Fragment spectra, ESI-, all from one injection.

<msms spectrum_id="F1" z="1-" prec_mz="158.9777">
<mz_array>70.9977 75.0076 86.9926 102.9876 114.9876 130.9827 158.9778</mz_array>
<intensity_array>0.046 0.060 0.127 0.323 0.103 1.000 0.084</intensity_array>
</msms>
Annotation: Mass differences fit CO to 130.9827, CO2 to 114.9876. It comes off at 1.2 min. CE 40.

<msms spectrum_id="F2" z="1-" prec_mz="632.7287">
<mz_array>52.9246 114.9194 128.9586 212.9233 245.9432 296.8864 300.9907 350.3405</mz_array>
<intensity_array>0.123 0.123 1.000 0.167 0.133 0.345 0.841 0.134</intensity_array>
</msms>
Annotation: Likely inorganic or metal-containing ion. It comes off at 1.2 min. CE 40.

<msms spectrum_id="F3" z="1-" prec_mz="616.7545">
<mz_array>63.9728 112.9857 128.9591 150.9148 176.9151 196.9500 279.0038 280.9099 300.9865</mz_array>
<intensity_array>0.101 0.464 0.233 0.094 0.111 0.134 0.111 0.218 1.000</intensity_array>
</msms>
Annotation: Likely inorganic or metal-containing ion. It comes off at 1.2 min. CE 40.

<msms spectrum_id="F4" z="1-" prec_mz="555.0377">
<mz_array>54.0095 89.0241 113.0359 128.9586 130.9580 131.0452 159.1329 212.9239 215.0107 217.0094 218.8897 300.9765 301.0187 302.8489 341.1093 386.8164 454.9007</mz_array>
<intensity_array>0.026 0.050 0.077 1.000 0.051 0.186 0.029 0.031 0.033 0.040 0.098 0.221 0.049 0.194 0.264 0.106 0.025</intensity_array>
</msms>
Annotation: Likely inorganic or metal-containing ion. A better scan would help confirm this. It comes off at 1.2 min. CE 40.

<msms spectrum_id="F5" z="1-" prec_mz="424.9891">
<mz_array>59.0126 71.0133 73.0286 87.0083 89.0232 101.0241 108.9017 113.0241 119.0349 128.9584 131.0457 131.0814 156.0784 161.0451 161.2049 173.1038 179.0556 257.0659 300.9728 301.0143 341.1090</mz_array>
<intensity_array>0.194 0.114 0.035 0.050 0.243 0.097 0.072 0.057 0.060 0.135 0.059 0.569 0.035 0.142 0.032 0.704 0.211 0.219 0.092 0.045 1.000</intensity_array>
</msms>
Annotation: Unknown. The spectrum may be mixed. It comes off at 1.3 min. CE 40.

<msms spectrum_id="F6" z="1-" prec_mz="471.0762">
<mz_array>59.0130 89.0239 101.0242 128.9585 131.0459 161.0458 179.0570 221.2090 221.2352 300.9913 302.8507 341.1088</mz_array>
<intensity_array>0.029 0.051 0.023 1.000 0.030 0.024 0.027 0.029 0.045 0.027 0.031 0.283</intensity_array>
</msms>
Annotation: No annotation. It comes off at 1.3 min. CE 40.

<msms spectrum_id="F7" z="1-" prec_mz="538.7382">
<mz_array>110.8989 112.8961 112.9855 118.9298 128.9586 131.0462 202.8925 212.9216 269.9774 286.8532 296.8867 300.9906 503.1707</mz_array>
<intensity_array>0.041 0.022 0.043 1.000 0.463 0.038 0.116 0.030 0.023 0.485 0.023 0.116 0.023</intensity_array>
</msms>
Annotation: Likely inorganic or metal-containing ion. It comes off at 1.3 min. CE 40.

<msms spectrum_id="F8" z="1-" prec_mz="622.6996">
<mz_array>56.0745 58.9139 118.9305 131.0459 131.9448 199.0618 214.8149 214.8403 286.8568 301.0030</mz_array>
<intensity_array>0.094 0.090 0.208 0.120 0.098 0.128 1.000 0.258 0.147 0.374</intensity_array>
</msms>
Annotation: Likely inorganic or metal-containing ion. It comes off at 1.3 min. CE 40.

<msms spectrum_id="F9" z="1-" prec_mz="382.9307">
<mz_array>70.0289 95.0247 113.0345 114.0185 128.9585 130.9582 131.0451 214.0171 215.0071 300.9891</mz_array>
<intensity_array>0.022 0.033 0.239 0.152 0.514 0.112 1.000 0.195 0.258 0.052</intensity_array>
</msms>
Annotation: Likely inorganic or metal-containing ion. A better scan would help confirm this. The spectrum may be mixed. It comes off at 1.3 min. CE 40.

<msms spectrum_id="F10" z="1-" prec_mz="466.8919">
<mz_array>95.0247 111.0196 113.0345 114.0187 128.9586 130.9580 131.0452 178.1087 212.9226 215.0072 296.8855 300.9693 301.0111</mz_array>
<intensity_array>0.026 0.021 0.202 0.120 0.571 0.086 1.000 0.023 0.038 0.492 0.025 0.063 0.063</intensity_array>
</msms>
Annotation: Likely inorganic or metal-containing ion. A better scan would help confirm this. It comes off at 1.3 min. CE 40.

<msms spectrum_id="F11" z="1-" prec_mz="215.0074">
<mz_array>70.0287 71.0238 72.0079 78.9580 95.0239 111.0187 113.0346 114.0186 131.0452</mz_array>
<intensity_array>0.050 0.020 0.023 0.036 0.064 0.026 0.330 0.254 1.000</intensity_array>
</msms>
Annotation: Not annotated. It comes off at 1.3 min. CE 40.

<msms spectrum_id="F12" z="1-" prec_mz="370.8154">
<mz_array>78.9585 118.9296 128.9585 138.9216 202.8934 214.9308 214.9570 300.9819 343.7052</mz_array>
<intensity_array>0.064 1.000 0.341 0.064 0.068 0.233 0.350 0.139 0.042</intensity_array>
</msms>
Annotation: Likely inorganic or metal-containing ion. It comes off at 1.3 min. CE 40.

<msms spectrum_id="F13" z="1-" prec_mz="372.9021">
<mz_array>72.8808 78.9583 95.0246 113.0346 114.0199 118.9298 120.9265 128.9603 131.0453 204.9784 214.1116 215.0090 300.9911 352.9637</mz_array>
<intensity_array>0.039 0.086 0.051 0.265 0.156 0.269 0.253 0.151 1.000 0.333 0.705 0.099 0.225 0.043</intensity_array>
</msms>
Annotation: Unassigned. It comes off at 1.3 min. CE 40.

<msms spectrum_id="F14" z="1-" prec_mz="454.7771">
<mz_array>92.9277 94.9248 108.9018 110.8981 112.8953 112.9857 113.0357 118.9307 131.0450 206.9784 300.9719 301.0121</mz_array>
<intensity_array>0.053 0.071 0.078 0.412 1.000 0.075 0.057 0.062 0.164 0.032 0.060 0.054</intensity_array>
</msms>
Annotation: Likely inorganic or metal-containing ion. It comes off at 1.3 min. CE 40.

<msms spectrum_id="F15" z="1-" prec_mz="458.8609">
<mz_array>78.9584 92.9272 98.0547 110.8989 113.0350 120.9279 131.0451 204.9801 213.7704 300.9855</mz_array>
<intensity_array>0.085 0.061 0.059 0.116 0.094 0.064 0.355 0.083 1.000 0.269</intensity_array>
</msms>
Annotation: Likely inorganic or metal-containing ion. It comes off at 1.3 min. CE 40.

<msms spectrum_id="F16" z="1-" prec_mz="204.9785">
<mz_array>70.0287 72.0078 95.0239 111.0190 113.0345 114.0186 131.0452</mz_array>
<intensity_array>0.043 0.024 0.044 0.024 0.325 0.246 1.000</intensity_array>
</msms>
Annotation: No annotation. It comes off at 1.3 min. CE 40.

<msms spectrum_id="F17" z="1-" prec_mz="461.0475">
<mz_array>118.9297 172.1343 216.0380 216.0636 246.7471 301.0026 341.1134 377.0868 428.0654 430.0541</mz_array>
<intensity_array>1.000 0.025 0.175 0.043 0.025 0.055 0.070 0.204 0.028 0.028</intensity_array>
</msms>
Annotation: Likely inorganic or metal-containing ion. A better scan would help confirm this. It comes off at 1.3 min. CE 40.

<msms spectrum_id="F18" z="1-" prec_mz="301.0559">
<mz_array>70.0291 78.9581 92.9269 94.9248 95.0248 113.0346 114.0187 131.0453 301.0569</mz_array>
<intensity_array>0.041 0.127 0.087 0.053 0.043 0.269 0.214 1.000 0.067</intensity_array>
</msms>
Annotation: Ranked ion formulas (unconfirmed): C10H13ClF3N2O3- (score 0.12, explains 81%). It comes off at 1.3 min. CE 40.

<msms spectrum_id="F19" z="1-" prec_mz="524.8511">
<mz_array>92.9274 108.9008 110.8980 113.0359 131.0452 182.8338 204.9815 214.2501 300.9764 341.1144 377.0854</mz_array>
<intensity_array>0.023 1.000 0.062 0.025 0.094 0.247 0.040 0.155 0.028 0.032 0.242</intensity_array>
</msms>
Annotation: Likely inorganic or metal-containing ion. The spectrum may be mixed. It comes off at 1.3 min. CE 40.

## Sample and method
Organism or sample type: Triticum aestivum
Instrument: Thermo Q Exactive HF-X Orbitrap
Material: grain
Method: negative polarity, C18
Extract: 80% methanol
Strain: Zhengmai 7698
Sample metadata: sample source: wheat grains; cultivar: ZM7698
Data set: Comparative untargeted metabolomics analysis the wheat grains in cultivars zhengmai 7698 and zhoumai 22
